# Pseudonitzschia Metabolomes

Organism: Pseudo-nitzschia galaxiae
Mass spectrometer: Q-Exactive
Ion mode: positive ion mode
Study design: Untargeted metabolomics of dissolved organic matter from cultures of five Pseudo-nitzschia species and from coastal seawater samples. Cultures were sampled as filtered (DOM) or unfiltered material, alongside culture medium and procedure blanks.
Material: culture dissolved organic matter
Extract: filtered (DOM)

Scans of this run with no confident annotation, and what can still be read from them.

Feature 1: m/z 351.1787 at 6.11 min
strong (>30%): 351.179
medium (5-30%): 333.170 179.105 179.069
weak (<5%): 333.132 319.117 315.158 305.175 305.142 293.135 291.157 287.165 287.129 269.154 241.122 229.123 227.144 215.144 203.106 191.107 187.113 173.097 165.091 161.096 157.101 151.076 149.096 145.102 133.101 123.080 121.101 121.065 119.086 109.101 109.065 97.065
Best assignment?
C19H27O6+; most likely C19H26O6 as [M+H]+. No structure assigned. This scan alone may not settle the call.
Peaks: 351.179: C19H27O6+ (precursor); 333.170: C19H25O5+ loss of H2O; 315.158: C19H23O4+ loss of 2 H2O; 305.175: C18H25O4+ loss of CH2O2; 287.165: C18H23O3+ loss of CH2O2 + H2O; 287.129: C17H19O4+ loss of C2H8O2; 269.154: C18H21O2+ loss of CH6O4; 241.122: C16H17O2+ loss of C3H10O4; 229.123: C15H17O2+ loss of C4H10O4; 227.144: C16H19O+ loss of C3H8O5; 215.144: C15H19O+ loss of C4H8O5; 203.106: C13H15O2+ loss of C6H12O4; 191.107: C12H15O2+ loss of C7H12O4; 187.113: C13H15O+ loss of C6H12O5; 173.097: C12H13O+ loss of C7H14O5; 165.091: C10H13O2+ loss of C9H14O4; 161.096: C11H13O+ loss of C8H14O5; 157.101: C12H13+ loss of C7H14O6; 151.076: C9H11O2+; 149.096: C10H13O+; 145.102: C11H13+; 133.101: C10H13+; 123.080: C8H11O+; 121.101: C9H13+; 121.065: C8H9O+; 119.086: C9H11+; 109.101: C8H13+; 109.065: C7H9O+; 97.065: C6H9O+

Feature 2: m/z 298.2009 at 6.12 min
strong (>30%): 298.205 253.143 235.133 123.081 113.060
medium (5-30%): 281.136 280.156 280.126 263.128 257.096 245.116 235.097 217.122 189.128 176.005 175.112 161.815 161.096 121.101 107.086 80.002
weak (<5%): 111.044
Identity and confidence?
Best ion formula, uncertain: C16H28NO4+.
Peaks: 298.205: C16H28NO4+ (precursor); 253.143: C14H21O4+ loss of C2H7N; 235.133: C14H19O3+ loss of C2H9NO; 217.122: C14H17O2+ loss of C2H11NO2; 189.128: C13H17O+ loss of C3H11NO3; 161.096: C11H13O+ loss of C5H15NO3; 123.081: C8H11O+ loss of C8H17NO3; 121.101: C9H13+ loss of C7H15NO4; 113.060: C6H9O2+ loss of C10H19NO2; 111.044: C6H7O2+ loss of C10H21NO2; 107.086: C8H11+ loss of C8H17NO4

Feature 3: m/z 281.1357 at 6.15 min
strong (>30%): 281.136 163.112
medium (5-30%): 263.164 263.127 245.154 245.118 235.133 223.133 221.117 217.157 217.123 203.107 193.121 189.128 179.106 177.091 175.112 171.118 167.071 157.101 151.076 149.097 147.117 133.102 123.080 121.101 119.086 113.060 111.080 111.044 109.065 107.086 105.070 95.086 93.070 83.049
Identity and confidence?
C13H22NaO5+; most likely C13H22O5 as [M+Na]+. No structure assigned. This scan alone may not settle the call.
Peaks: 281.136: C13H22NaO5+ (precursor); 263.127: C13H20NaO4+ loss of H2O; 223.133: C13H19O3+ loss of H3NaO2; 221.117: C13H17O3+ loss of H5NaO2; 203.107: C13H15O2+ loss of H7NaO3; 189.128: C13H17O+ loss of H5NaO4; 179.106: C11H15O2+ loss of C2H7NaO3; 177.091: C11H13O2+ loss of C2H9NaO3; 175.112: C12H15O+ loss of CH7NaO4; 167.071: C9H11O3+ loss of C4H11NaO2; 163.112: C11H15O+ loss of C2H7NaO4; 157.101: C12H13+ loss of CH9NaO5; 151.076: C9H11O2+ loss of C4H11NaO3; 149.097: C10H13O+ loss of C3H9NaO4; 147.117: C11H15+ loss of C2H7NaO5; 133.102: C10H13+ loss of C3H9NaO5; 123.080: C8H11O+ loss of C5H11NaO4; 121.101: C9H13+ loss of C4H9NaO5; 119.086: C9H11+ loss of C4H11NaO5; 113.060: C6H9O2+ loss of C7H13NaO3; 111.080: C7H11O+ loss of C6H11NaO4; 111.044: C6H7O2+ loss of C7H15NaO3; 109.065: C7H9O+ loss of C6H13NaO4; 107.086: C8H11+ loss of C5H11NaO5; 105.070: C8H9+ loss of C5H13NaO5; 95.086: C7H11+ loss of C6H11NaO5; 93.070: C7H9+ loss of C6H13NaO5; 83.049: C5H7O+ loss of C8H15NaO4

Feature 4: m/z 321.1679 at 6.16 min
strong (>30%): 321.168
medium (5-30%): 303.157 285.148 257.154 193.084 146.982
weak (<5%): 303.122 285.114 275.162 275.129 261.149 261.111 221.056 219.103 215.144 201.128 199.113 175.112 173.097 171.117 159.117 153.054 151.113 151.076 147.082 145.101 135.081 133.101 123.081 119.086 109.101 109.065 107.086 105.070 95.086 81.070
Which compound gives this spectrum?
Best ion formula, uncertain: C16H26NaO5+.
Peaks: 321.168: C16H26NaO5+ (precursor); 303.157: C16H24NaO4+ loss of H2O; 275.162: C15H24NaO3+ loss of CH2O2; 261.149: C16H21O3+ loss of H5NaO2; 261.111: C13H18NaO4+ loss of C3H8O; 219.103: C13H15O3+ loss of C3H11NaO2; 215.144: C15H19O+ loss of CH7NaO4; 201.128: C14H17O+ loss of C2H9NaO4; 199.113: C14H15O+ loss of C2H11NaO4; 193.084: C9H14NaO3+ loss of C7H12O2; 175.112: C12H15O+ loss of C4H11NaO4; 173.097: C12H13O+ loss of C4H13NaO4; 171.117: C13H15+ loss of C3H11NaO5; 159.117: C12H15+ loss of C4H11NaO5; 153.054: C8H9O3+ loss of C8H17NaO2; 151.113: C10H15O+ loss of C6H11NaO4; 151.076: C9H11O2+ loss of C7H15NaO3; 147.082: C10H11O+ loss of C6H15NaO4; 145.101: C11H13+ loss of C5H13NaO5; 135.081: C9H11O+ loss of C7H15NaO4; 133.101: C10H13+ loss of C6H13NaO5; 123.081: C8H11O+ loss of C8H15NaO4; 119.086: C9H11+; 109.101: C8H13+; 109.065: C7H9O+; 107.086: C8H11+; 105.070: C8H9+; 95.086: C7H11+; 81.070: C6H9+

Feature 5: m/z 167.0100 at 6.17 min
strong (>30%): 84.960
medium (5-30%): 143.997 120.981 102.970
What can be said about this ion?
Probably not a sample metabolite as such: calcium adduct ion, CaC3H8N2O2Na+.

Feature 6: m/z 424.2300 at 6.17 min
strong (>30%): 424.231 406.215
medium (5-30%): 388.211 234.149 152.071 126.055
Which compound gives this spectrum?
Precursor loses 2 H2O to 388.211. By mass alone: 152.071 C8H10NO2+, 126.055 C6H8NO2+.

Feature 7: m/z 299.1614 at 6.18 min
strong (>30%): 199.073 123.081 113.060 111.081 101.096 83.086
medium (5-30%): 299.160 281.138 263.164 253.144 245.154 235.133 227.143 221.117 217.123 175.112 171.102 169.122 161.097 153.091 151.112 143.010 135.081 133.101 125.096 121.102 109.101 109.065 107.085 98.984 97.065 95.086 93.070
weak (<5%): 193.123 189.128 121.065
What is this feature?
By mass alone: 171.102 C9H15O3+, 135.081 C9H11O+, 133.101 C10H13+, 125.096 C8H13O+, 123.081 C8H11O+, 121.102 C9H13+, 113.060 C6H9O2+, 111.081 C7H11O+, 109.101 C8H13+, 109.065 C7H9O+, 107.085 C8H11+, 101.096 C6H13O+, 97.065 C6H9O+, 95.086 C7H11+, 93.070 C7H9+, 83.086 C6H11+. Ranked ion formulas (unconfirmed): C12H28O6P+ 0.21.

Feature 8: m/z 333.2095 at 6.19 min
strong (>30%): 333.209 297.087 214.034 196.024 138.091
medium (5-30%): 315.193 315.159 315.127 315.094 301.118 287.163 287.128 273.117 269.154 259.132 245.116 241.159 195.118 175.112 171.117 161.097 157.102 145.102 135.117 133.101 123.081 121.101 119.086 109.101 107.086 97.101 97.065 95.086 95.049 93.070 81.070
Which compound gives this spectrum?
By mass alone: 171.117 C13H15+, 157.102 C12H13+, 145.102 C11H13+, 135.117 C10H15+, 133.101 C10H13+, 123.081 C8H11O+, 121.101 C9H13+, 119.086 C9H11+, 109.101 C8H13+, 107.086 C8H11+, 97.101 C7H13+, 97.065 C6H9O+, 95.086 C7H11+, 95.049 C6H7O+, 93.070 C7H9+, 81.070 C6H9+.

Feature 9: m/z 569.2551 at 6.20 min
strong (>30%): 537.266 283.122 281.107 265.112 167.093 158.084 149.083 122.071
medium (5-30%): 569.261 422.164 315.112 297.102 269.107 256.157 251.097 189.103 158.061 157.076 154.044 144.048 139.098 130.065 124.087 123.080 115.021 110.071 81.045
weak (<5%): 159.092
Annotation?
By mass alone: 157.076 C10H9N2+, 139.098 C6H11N4+, 130.065 C9H8N+, 124.087 C6H10N3+, 122.071 C6H8N3+, 110.071 C5H8N3+, 81.045 C4H5N2+.

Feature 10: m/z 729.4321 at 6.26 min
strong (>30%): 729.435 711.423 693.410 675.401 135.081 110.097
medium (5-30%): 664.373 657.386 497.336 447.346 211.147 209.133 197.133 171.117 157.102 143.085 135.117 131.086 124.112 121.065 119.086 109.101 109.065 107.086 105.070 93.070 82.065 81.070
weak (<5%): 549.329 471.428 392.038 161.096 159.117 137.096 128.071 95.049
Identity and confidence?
C40H61N2O10+; most likely C40H60N2O10 as [M+H]+. No structure assigned.
Peaks: 729.435: C40H61N2O10+ (precursor); 711.423: C40H59N2O9+ loss of H2O; 693.410: C40H57N2O8+ loss of 2 H2O; 675.401: C40H55N2O7+ loss of 3 H2O; 497.336: C30H45N2O4+; 211.147: C16H19+; 209.133: C16H17+; 197.133: C15H17+; 171.117: C13H15+; 161.096: C11H13O+; 159.117: C12H15+; 157.102: C12H13+; 143.085: C11H11+; 137.096: C9H13O+; 135.117: C10H15+; 135.081: C9H11O+; 131.086: C10H11+; 128.071: C6H10NO2+; 124.112: C8H14N+; 121.065: C8H9O+; 119.086: C9H11+; 110.097: C7H12N+; 109.101: C8H13+; 109.065: C7H9O+; 107.086: C8H11+; 105.070: C8H9+; 95.049: C6H7O+; 93.070: C7H9+; 82.065: C5H8N+; 81.070: C6H9+

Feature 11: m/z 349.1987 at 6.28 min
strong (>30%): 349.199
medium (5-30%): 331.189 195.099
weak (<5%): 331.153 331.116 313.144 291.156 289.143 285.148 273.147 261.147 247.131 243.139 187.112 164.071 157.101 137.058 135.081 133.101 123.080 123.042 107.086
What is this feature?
Precursor loses H2O to 331.189. By mass alone: 157.101 C12H13+, 135.081 C9H11O+. Ranked ion formulas (unconfirmed): C18H30NaO5+ 0.14.

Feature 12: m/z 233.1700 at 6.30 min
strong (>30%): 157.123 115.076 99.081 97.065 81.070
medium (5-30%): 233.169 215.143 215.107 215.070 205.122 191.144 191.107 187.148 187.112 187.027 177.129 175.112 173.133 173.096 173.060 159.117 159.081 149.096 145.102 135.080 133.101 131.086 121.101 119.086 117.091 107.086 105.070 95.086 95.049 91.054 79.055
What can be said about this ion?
By mass alone: 99.081 C6H11O+.

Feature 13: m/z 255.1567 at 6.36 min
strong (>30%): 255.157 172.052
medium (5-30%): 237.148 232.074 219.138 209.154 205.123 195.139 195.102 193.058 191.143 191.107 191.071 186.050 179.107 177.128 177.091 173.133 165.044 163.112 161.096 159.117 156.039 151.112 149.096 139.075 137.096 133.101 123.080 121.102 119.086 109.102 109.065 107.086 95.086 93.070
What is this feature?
The ion is C12H24NaO4+. This ion alone may not settle the call.

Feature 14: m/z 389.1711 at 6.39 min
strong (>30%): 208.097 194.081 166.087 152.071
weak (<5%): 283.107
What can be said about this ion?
C20H25N2O6+; most likely C20H24N2O6 as [M+H]+. No structure assigned.
Ranked candidates for C20H24N2O6 [M+H]+: COC(=O)CCc1c(Cc2[nH]c(C=O)c(C)c2CCC(=O)O)[nH]c(C=O)c1C: 0.45; none of these: 0.55
Peaks: 283.107: C16H15N2O3+ loss of C4H10O3; 208.097: C11H14NO3+ loss of C9H11NO3; 194.081: C10H12NO3+ loss of C10H13NO3; 166.087: C9H12NO2+; 152.071: C8H10NO2+

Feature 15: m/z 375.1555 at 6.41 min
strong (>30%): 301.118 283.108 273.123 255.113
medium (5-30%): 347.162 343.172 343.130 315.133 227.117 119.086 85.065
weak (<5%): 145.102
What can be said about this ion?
C19H23N2O6+; most likely C19H22N2O6 as [M+H]+. No structure assigned.
Peaks: 347.162: C18H23N2O5+ loss of CO; 343.130: C18H19N2O5+ loss of CH4O; 315.133: C17H19N2O4+ loss of C2H4O2; 301.118: C16H17N2O4+ loss of C3H6O2; 283.108: C16H15N2O3+ loss of C3H8O3; 273.123: C15H17N2O3+ loss of C4H6O3; 255.113: C15H15N2O2+ loss of C4H8O4; 227.117: C14H15N2O+ loss of C5H8O5; 145.102: C11H13+; 119.086: C9H11+; 85.065: C5H9O+
